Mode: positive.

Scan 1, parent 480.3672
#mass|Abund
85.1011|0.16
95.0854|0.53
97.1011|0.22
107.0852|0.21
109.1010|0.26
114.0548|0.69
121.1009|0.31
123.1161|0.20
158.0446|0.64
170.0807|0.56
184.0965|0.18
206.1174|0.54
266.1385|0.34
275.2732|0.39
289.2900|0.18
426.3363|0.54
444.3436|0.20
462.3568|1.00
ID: C28H50NO5+; most likely C28H49NO5 as [M+H]+. No structure assigned. Eluted at 7.4 min.
Fragment ions: 462.3568 = C28H48NO4+ loss of H2O | 426.3363 = C28H44NO2+ loss of 3 H2O | 275.2732 = C20H35+ | 266.1385 = C14H20NO4+ | 206.1174 = C12H16NO2+ | 184.0965 = C9H14NO3+ | 170.0807 = C8H12NO3+ | 158.0446 = C6H8NO4+ | 123.1161 = C9H15+ | 121.1009 = C9H13+ | 114.0548 = C5H8NO2+ | 109.1010 = C8H13+ | 107.0852 = C8H11+ | 97.1011 = C7H13+ | 95.0854 = C7H11+ | 85.1011 = C6H13+

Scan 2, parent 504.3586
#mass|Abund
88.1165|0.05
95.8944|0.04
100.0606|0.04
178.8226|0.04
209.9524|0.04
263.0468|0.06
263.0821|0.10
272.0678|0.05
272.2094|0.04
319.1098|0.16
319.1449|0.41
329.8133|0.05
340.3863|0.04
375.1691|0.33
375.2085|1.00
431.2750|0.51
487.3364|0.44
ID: Ion formula probably C30H51NO3P+. Another ion of the same compound would help confirm this. Eluted at 7.5 min.

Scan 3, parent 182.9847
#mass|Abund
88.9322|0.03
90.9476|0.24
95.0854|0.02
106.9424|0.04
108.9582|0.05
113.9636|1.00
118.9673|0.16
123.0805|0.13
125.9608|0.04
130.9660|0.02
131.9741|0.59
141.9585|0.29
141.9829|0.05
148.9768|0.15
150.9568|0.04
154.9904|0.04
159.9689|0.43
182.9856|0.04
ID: Reads as inorganic or metal-containing ion. Eluted at 7.5 min.

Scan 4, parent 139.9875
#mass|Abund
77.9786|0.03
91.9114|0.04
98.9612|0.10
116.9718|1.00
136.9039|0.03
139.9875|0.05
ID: Reads as inorganic or metal-containing ion. Eluted at 7.5 min.

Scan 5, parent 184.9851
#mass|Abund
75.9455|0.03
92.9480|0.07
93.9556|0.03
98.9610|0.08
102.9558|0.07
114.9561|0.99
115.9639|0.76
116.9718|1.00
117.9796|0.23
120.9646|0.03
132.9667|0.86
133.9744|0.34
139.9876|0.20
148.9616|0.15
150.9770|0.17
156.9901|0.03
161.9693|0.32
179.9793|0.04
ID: Reads as inorganic or metal-containing ion. Eluted at 7.6 min.

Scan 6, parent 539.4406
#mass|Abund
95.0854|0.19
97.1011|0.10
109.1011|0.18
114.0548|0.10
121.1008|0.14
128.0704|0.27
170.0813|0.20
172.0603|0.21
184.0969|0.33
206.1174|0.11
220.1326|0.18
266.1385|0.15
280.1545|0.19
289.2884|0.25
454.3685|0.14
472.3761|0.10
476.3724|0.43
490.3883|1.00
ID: C31H59N2O5+; most likely C31H55NO5 as [M+NH4]+. No structure assigned. Eluted at 7.6 min.
Fragment ions: 490.3883 = C30H52NO4+ loss of CH7NO | 476.3724 = C29H50NO4+ loss of C2H9NO | 472.3761 = C30H50NO3+ loss of CH9NO2 | 454.3685 = C30H48NO2+ loss of CH11NO3 | 289.2884 = C21H37+ | 280.1545 = C15H22NO4+ | 266.1385 = C14H20NO4+ | 220.1326 = C13H18NO2+ | 206.1174 = C12H16NO2+ | 184.0969 = C9H14NO3+ | 172.0603 = C7H10NO4+ | 170.0813 = C8H12NO3+ | 128.0704 = C6H10NO2+ | 121.1008 = C9H13+ | 114.0548 = C5H8NO2+ | 109.1011 = C8H13+ | 97.1011 = C7H13+ | 95.0854 = C7H11+

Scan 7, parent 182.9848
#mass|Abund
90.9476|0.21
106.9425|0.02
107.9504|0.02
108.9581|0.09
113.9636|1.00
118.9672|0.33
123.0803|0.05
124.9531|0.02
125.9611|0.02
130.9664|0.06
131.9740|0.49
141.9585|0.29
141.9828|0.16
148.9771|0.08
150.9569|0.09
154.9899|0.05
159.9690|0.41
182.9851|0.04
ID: Reads as iron adduct ion (FeC5H7N2O2+). A better scan would help confirm this. Eluted at 7.6 min.

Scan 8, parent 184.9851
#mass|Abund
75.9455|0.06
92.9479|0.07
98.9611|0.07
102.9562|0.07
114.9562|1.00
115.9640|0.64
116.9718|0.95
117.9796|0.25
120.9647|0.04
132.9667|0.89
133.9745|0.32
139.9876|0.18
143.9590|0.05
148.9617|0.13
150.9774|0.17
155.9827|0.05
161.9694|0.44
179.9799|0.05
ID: Reads as inorganic or metal-containing ion. Eluted at 7.7 min.

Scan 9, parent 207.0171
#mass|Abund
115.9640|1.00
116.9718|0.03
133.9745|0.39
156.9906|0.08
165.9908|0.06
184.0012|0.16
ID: Reads as inorganic or metal-containing ion. A better scan would help confirm this. Eluted at 7.7 min.

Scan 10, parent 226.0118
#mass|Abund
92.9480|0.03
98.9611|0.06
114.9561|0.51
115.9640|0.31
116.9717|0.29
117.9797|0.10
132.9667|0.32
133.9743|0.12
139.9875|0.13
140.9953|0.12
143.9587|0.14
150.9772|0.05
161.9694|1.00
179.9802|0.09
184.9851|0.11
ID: Reads as inorganic or metal-containing ion. Eluted at 7.7 min.

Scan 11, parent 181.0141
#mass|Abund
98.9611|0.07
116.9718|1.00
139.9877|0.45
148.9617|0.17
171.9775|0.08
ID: Reads as inorganic or metal-containing ion. Eluted at 7.7 min.

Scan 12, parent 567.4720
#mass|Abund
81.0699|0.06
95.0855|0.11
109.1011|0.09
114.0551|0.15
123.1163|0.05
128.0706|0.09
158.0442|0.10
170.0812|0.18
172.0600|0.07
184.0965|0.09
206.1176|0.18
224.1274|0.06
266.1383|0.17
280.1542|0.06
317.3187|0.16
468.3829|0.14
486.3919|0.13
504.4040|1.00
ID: C33H63N2O5+; most likely C33H59NO5 as [M+NH4]+. No structure assigned. Eluted at 7.8 min.
Fragment ions: 504.4040 = C31H54NO4+ loss of C2H9NO | 486.3919 = C31H52NO3+ loss of C2H11NO2 | 468.3829 = C31H50NO2+ loss of C2H13NO3 | 317.3187 = C23H41+ | 280.1542 = C15H22NO4+ | 266.1383 = C14H20NO4+ | 224.1274 = C12H18NO3+ | 206.1176 = C12H16NO2+ | 184.0965 = C9H14NO3+ | 172.0600 = C7H10NO4+ | 170.0812 = C8H12NO3+ | 158.0442 = C6H8NO4+ | 128.0706 = C6H10NO2+ | 123.1163 = C9H15+ | 114.0551 = C5H8NO2+ | 109.1011 = C8H13+ | 95.0855 = C7H11+ | 81.0699 = C6H9+

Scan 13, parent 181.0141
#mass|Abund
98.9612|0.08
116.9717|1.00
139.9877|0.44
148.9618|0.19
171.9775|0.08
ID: Reads as inorganic or metal-containing ion. Eluted at 7.8 min.

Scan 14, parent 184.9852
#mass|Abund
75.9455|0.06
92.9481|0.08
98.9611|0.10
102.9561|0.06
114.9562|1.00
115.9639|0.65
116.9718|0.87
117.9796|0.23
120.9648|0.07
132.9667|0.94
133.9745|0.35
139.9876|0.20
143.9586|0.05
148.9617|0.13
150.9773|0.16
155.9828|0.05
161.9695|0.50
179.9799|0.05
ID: Reads as inorganic or metal-containing ion. Eluted at 7.8 min.

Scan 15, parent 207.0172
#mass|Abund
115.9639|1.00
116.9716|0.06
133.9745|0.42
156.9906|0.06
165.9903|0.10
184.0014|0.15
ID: Reads as inorganic or metal-containing ion. A better scan would help confirm this. Eluted at 7.9 min.

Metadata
Source: Homo sapiens
MS platform: Q Exactive
Study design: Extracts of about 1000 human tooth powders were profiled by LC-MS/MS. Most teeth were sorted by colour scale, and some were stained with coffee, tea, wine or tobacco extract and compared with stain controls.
Material: tooth powder
Clinical group: no disease reported
Extract: methanol-water (1:1)
Method: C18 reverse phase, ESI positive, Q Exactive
Study: phase2 1000 teeth
Tags: Teeth, Stains
